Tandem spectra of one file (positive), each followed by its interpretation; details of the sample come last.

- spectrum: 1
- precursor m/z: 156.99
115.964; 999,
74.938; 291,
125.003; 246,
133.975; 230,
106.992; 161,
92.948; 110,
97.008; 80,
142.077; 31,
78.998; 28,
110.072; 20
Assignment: Reads as inorganic or metal-containing ion. This scan alone may not settle the call. (p = 0.67). Observed at 332 s.

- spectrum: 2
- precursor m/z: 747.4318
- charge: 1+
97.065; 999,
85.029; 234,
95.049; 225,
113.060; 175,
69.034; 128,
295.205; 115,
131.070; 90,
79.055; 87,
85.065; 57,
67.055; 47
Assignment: Fragments with one fitting formula: 131.070 C6H11O3+, 113.060 C6H9O2+, 97.065 C6H9O+, 95.049 C6H7O+, 85.065 C5H9O+, 85.029 C4H5O2+, 79.055 C6H7+, 69.034 C4H5O+. Observed at 333 s.

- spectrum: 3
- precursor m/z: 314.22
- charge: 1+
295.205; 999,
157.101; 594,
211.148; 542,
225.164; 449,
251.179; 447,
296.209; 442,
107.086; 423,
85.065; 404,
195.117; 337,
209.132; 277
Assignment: Ion formula C21H29O2+; adduct and structure open. What was isolated is the M+1 isotope of that ion. (p = 0.95). Observed at 333 s.

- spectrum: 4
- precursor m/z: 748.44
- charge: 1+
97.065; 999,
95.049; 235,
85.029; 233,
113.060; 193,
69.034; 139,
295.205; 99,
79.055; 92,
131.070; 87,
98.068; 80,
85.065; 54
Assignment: Fragments with one fitting formula: 131.070 C6H11O3+, 113.060 C6H9O2+, 97.065 C6H9O+, 95.049 C6H7O+, 85.065 C5H9O+, 85.029 C4H5O2+, 79.055 C6H7+, 69.034 C4H5O+. Observed at 333 s.

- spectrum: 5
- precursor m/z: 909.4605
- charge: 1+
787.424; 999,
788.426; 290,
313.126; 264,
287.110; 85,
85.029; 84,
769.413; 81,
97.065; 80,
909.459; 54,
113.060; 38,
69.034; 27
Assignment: Fragments with one fitting formula: 97.065 C6H9O+, 85.029 C4H5O2+. Observed at 333 s.

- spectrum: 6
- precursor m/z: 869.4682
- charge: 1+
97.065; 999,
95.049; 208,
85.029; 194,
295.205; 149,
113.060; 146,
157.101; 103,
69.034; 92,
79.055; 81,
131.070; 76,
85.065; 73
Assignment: Fragments with one fitting formula: 157.101 C12H13+, 131.070 C6H11O3+, 113.060 C6H9O2+, 97.065 C6H9O+, 95.049 C6H7O+, 85.065 C5H9O+, 85.029 C4H5O2+, 79.055 C6H7+, 69.034 C4H5O+. Observed at 334 s.

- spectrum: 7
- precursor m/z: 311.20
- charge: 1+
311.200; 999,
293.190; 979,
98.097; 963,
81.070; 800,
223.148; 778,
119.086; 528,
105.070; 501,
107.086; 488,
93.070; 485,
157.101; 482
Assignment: Fragments with one fitting formula: 157.101 C12H13+, 119.086 C9H11+, 107.086 C8H11+, 105.070 C8H9+, 98.097 C6H12N+, 93.070 C7H9+, 81.070 C6H9+. Observed at 334 s.

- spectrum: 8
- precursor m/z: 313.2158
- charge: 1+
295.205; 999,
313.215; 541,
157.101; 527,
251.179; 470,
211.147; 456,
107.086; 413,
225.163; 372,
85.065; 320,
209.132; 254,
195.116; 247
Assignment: Fragments with one fitting formula: 157.101 C12H13+, 107.086 C8H11+, 85.065 C5H9O+. Observed at 336 s.

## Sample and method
Source: Euphorbiaceae
Instrument: Q-Exactive Plus
Study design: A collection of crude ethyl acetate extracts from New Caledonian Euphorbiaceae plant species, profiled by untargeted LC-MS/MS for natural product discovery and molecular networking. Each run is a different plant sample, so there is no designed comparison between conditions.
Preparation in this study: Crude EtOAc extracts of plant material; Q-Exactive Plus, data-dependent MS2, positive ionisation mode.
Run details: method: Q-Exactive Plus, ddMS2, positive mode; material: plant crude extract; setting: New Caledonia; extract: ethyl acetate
Title: New Caledonian Euphorbiaceae part1
Repository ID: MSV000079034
